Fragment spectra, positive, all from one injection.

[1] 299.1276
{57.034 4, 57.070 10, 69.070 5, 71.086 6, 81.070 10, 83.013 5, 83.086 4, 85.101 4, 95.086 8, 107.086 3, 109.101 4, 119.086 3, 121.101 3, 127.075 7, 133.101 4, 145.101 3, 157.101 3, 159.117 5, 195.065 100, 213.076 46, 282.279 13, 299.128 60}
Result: C18H19O4+; most likely C18H18O4 as [M+H]+. No structure assigned. RT = 6.2 min.
Chance of each structure for C18H18O4 [M+H]+: CC1=C(O)C(C)(C)C2=C(C(=O)CC(c3ccccc3)O2)C1=O 0.11; CC1=C(O)C(C)(C)C(=O)C2=C1OC(c1ccccc1)CC2=O 0.10; CC1C(=O)C(C(=O)C=Cc2ccccc2)C(=O)C(C)(C)C1=O 0.07; other 0.72
Annotated peaks: m/z 57.034 C3H5O+; m/z 57.070 C4H9+; m/z 69.070 C5H9+; m/z 71.086 C5H11+; m/z 81.070 C6H9+; m/z 83.013 C4H3O2+; m/z 83.086 C6H11+; m/z 85.101 C6H13+; m/z 95.086 C7H11+; m/z 109.101 C8H13+; m/z 127.075 C7H11O2+; m/z 159.117 C12H15+; m/z 195.065 C10H11O4+; m/z 299.128 precursor

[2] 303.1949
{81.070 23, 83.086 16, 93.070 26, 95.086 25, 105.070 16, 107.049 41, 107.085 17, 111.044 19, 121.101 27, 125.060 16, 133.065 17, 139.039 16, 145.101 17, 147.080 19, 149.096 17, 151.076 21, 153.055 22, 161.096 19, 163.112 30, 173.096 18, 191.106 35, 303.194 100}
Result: Ion formula probably C19H27O3+. RT = 6.3 min.
Annotated peaks: m/z 81.070 C6H9+; m/z 83.086 C6H11+; m/z 93.070 C7H9+; m/z 95.086 C7H11+; m/z 105.070 C8H9+; m/z 107.049 C7H7O+; m/z 107.085 C8H11+; m/z 111.044 C6H7O2+; m/z 125.060 C7H9O2+; m/z 133.065 C9H9O+; m/z 139.039 C7H7O3+; m/z 147.080 C10H11O+; m/z 149.096 C10H13O+; m/z 151.076 C9H11O2+; m/z 153.055 C8H9O3+; m/z 161.096 C11H13O+; m/z 163.112 C11H15O+; m/z 173.096 C12H13O+; m/z 191.106 C12H15O2+; m/z 303.194 precursor

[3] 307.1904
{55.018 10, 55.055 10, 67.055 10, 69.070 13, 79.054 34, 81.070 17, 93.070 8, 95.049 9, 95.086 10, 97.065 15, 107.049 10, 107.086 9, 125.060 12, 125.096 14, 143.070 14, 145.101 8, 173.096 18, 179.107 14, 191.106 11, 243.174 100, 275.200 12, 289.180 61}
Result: Tentatively the lipid FA 18:5;O2 (C18H26O4, [M+H]+). RT = 6.3 min.
Annotated peaks: m/z 55.018 C3H3O+; m/z 55.055 C4H7+; m/z 67.055 C5H7+; m/z 69.070 C5H9+; m/z 79.054 C6H7+; m/z 81.070 C6H9+; m/z 93.070 C7H9+; m/z 95.049 C6H7O+; m/z 95.086 C7H11+; m/z 97.065 C6H9O+; m/z 107.049 C7H7O+; m/z 107.086 C8H11+; m/z 125.060 C7H9O2+; m/z 125.096 C8H13O+; m/z 143.070 C7H11O3+; m/z 173.096 C12H13O+; m/z 179.107 C11H15O2+; m/z 191.106 C12H15O2+; m/z 243.174 C17H23O+; m/z 289.180 C18H25O3+

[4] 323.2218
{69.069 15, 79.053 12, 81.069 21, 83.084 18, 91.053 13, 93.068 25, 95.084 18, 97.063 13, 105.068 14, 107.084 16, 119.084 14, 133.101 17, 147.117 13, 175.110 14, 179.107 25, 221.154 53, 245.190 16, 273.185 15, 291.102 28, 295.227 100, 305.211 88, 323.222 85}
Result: Composition C19H31O4+; not identified further. A better scan would help confirm this. RT = 6.3 min.
Annotated peaks: m/z 69.069 C5H9+; m/z 179.107 C11H15O2+; m/z 221.154 C14H21O2+; m/z 245.190 C17H25O+; m/z 273.185 C18H25O2+; m/z 295.227 C18H31O3+; m/z 305.211 C19H29O3+; m/z 323.222 precursor

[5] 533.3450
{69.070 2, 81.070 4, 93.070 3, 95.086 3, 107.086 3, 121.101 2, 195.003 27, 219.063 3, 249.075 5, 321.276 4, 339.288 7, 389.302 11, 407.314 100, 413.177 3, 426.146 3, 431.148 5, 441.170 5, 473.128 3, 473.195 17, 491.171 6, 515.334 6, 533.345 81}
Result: Candidate ion formulas, none certain: C29H50NaO7+ 0.20. RT = 6.4 min

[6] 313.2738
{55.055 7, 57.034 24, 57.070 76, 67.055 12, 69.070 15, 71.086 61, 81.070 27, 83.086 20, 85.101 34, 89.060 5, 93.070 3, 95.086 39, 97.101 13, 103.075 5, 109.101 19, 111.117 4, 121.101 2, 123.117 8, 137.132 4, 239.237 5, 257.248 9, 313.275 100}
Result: Likely the lipid MG 16:0 (C19H38O4, [M+H-H2O]+). RT = 6.4 min.
Annotated peaks: m/z 55.055 C4H7+; m/z 57.034 C3H5O+; m/z 57.070 C4H9+; m/z 67.055 C5H7+; m/z 69.070 C5H9+; m/z 71.086 C5H11+; m/z 81.070 C6H9+; m/z 83.086 C6H11+; m/z 85.101 C6H13+; m/z 95.086 C7H11+; m/z 97.101 C7H13+; m/z 103.075 C5H11O2+; m/z 109.101 C8H13+; m/z 111.117 C8H15+; m/z 123.117 C9H15+; m/z 137.132 C10H17+; m/z 239.237 C16H31O+; m/z 257.248 C16H33O2+; m/z 313.275 precursor

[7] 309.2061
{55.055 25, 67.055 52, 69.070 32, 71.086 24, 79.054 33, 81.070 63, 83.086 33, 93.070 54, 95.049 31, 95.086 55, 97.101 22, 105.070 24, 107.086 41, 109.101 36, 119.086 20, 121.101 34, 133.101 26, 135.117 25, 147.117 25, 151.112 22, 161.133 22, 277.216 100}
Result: Composition C18H29O4+; not identified further. RT = 6.4 min.
Annotated peaks: m/z 55.055 C4H7+; m/z 67.055 C5H7+; m/z 69.070 C5H9+; m/z 71.086 C5H11+; m/z 79.054 C6H7+; m/z 81.070 C6H9+; m/z 83.086 C6H11+; m/z 93.070 C7H9+; m/z 95.049 C6H7O+; m/z 95.086 C7H11+; m/z 97.101 C7H13+; m/z 105.070 C8H9+; m/z 107.086 C8H11+; m/z 109.101 C8H13+; m/z 119.086 C9H11+; m/z 151.112 C10H15O+; m/z 161.133 C12H17+

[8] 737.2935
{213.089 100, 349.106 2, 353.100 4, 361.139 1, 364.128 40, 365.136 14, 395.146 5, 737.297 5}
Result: Candidate ion formulas, none certain: C41H46NaO11+ 0.38. RT = 6.5 min

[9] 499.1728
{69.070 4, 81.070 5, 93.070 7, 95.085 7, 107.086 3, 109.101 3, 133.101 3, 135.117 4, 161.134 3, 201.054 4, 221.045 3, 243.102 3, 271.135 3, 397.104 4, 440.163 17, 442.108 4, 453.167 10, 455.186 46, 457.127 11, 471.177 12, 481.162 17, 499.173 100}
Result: Composition C28H28NaO7+; not identified further. This ion alone may not settle the call. RT = 6.5 min.
Annotated peaks: m/z 69.070 C5H9+; m/z 81.070 C6H9+; m/z 93.070 C7H9+; m/z 95.085 C7H11+; m/z 107.086 C8H11+; m/z 109.101 C8H13+; m/z 201.054 C12H9O3+; m/z 221.045 C11H9O5+; m/z 243.102 C15H15O3+; m/z 397.104 C23H18NaO5+; m/z 440.163 C28H24O5+•; m/z 453.167 C27H26NaO5+; m/z 457.127 C25H22NaO7+; m/z 471.177 C27H28NaO6+; m/z 481.162 C28H26NaO6+; m/z 499.173 precursor

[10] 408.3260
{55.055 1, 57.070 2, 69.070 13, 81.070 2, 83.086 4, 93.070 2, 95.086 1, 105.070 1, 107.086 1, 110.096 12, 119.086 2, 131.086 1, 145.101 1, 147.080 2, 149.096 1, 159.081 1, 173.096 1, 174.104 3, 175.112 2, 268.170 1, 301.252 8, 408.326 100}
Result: Ion formula probably C28H42NO+. RT = 6.6 min.
Annotated peaks: m/z 55.055 C4H7+; m/z 57.070 C4H9+; m/z 69.070 C5H9+; m/z 81.070 C6H9+; m/z 83.086 C6H11+; m/z 93.070 C7H9+; m/z 95.086 C7H11+; m/z 105.070 C8H9+; m/z 107.086 C8H11+; m/z 110.096 C7H12N+; m/z 119.086 C9H11+; m/z 131.086 C10H11+; m/z 147.080 C10H11O+; m/z 149.096 C10H13O+; m/z 159.081 C11H11O+; m/z 173.096 C12H13O+; m/z 174.104 C12H14O+•; m/z 175.112 C12H15O+; m/z 268.170 C18H22NO+; m/z 301.252 C21H33O+; m/z 408.326 precursor

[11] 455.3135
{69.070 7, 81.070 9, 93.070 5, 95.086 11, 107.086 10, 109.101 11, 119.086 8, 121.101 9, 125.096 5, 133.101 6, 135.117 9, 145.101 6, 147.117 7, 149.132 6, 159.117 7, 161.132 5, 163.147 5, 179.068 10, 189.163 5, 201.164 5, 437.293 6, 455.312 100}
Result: Low-mass fragments fit 159.117 C12H15+, 149.132 C11H17+, 125.096 C8H13O+, 119.086 C9H11+, 109.101 C8H13+, 107.086 C8H11+, 95.086 C7H11+, 93.070 C7H9+, 81.070 C6H9+, 69.070 C5H9+. Candidate ion formulas, none certain: C22H48O7P+ 0.32; C27H44NaO4+ 0.09. RT = 6.6 min

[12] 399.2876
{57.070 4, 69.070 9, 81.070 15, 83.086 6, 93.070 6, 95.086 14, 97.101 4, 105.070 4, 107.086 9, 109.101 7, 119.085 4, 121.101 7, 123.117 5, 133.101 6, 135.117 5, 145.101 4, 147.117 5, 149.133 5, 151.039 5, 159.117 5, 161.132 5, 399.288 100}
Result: Tentatively Lithocholic acid, CC(CCC(=O)O)C1CCC2C3CCC4CC(O)CCC4(C)C3CCC12C or a related isomer (C24H40O3, [M+Na]+). RT = 6.7 min.
Chance of each structure for C24H40O3 [M+Na]+: Lithocholic acid, CC(CCC(=O)O)C1CCC2C3CCC4CC(O)CCC4(C)C3CCC12C 0.14; 7alpha-Hydroxy-5beta-cholan-24-oic Acid, CC(CCC(=O)O)C1CCC2C3C(O)CC4CCCCC4(C)C3CCC12C 0.09; 12beta-Hydroxy-5beta-cholan-24-oic Acid, CC(CCC(=O)O)C1CCC2C3CCC4CCCCC4(C)C3CC(O)C12C 0.04; COC(=O)CC(C)C1CCC2C3CCC4CC(O)CCC4(C)C3CCC12C 0.04; CC(CCC(=O)O)C1CCC2C3CC(O)C4CCCCC4(C)C3CCC12C 0.03; other 0.66
Annotated peaks: m/z 57.070 C4H9+; m/z 69.070 C5H9+; m/z 81.070 C6H9+; m/z 83.086 C6H11+; m/z 93.070 C7H9+; m/z 95.086 C7H11+; m/z 97.101 C7H13+; m/z 105.070 C8H9+; m/z 107.086 C8H11+; m/z 109.101 C8H13+; m/z 119.085 C9H11+; m/z 123.117 C9H15+; m/z 149.133 C11H17+; m/z 151.039 C8H7O3+; m/z 159.117 C12H15+; m/z 161.132 C12H17+; m/z 399.288 precursor

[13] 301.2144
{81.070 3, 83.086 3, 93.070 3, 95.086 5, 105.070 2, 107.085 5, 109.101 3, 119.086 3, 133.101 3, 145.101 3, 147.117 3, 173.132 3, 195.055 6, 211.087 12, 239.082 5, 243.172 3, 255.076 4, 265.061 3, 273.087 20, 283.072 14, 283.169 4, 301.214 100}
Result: Low-mass fragments fit 173.132 C13H17+, 119.086 C9H11+, 109.101 C8H13+, 107.085 C8H11+, 105.070 C8H9+, 95.086 C7H11+, 93.070 C7H9+, 83.086 C6H11+, 81.070 C6H9+. RT = 6.7 min

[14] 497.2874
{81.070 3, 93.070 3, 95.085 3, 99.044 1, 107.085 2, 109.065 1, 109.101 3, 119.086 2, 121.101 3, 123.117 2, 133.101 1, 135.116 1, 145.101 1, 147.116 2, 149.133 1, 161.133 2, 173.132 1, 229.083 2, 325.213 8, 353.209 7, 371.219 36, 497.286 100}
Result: C28H42NaO6+; most likely C28H42O6 as [M+Na]+. No structure assigned. RT = 6.7 min.
Annotated peaks: m/z 81.070 C6H9+; m/z 93.070 C7H9+; m/z 95.085 C7H11+; m/z 107.085 C8H11+; m/z 109.101 C8H13+; m/z 119.086 C9H11+; m/z 123.117 C9H15+; m/z 161.133 C12H17+; m/z 325.213 C20H30NaO2+; m/z 353.209 C21H30NaO3+; m/z 371.219 C21H32NaO4+; m/z 497.286 precursor

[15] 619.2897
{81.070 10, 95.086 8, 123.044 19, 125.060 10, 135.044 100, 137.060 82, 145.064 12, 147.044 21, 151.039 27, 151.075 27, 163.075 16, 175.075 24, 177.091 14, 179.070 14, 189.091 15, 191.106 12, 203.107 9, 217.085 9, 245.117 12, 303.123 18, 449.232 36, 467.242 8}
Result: Low-mass fragments fit 145.064 C10H9O+, 137.060 C8H9O2+, 125.060 C7H9O2+, 123.044 C7H7O2+, 95.086 C7H11+, 81.070 C6H9+. Candidate ion formulas, none certain: C36H43O9+ 0.48. RT = 6.8 min

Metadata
Source given for the study: environmental samples
MS platform: Q Exactive
Method: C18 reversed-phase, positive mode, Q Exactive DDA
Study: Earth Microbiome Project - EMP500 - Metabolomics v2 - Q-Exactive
